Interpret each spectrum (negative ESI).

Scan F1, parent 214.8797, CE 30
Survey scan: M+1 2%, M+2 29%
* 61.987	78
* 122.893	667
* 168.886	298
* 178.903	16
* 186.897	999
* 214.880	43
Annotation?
Likely inorganic or metal-containing ion. Elutes at 15 s.

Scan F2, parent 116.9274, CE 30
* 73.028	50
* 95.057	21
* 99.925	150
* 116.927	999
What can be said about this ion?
Likely inorganic or metal-containing ion. A better scan would help confirm this. Elutes at 13 s.

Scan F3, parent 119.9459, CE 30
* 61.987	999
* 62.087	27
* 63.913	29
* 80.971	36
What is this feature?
Likely inorganic or metal-containing ion. Elutes at 13 s.

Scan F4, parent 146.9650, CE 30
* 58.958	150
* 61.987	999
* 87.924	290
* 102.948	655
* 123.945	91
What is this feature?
Likely inorganic or metal-containing ion. The spectrum may be mixed. Elutes at 13 s.

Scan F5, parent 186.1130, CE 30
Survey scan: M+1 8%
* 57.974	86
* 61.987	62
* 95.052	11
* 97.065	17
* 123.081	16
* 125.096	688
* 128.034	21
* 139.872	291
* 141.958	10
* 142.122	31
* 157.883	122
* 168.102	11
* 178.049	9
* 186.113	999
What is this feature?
Peaks explained: 142.122 C8H16NO-, 125.096 C8H13O-. Tentatively 9-amino-9-oxononanoic acid, NC(=O)CCCCCCCC(=O)O (C9H17NO3, [M-H]-). Elutes at 14 s.
Possible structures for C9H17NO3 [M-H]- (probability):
9-amino-9-oxononanoic acid, NC(=O)CCCCCCCC(=O)O: 0.59
3-(2-amino-2-oxoethyl)-5-methylhexanoic acid, CC(C)CC(CC(N)=O)CC(=O)O: 0.04
not listed: 0.37

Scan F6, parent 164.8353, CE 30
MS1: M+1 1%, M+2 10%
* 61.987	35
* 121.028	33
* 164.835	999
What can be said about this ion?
Likely inorganic or metal-containing ion. A better scan would help confirm this. Elutes at 13 s.

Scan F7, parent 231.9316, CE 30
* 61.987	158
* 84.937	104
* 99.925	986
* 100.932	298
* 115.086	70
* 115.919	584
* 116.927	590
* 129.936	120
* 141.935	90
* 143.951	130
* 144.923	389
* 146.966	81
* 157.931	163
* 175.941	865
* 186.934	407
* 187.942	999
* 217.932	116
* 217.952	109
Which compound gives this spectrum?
Likely inorganic or metal-containing ion. Elutes at 14 s.

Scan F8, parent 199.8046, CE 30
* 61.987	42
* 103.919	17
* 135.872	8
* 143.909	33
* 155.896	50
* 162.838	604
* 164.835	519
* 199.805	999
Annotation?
Likely inorganic or metal-containing ion. A better scan would help confirm this. Elutes at 14 s.

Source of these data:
Organism: Arabidopsis thaliana
Acquired on: Thermo Q Exactive HF hybrid Orbitrap
Preparation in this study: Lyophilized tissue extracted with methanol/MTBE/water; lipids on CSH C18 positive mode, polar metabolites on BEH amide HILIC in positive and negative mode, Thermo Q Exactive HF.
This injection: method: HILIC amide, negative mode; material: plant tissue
Study: Arabidopsis Nit1 knockout metabolomics
Accession: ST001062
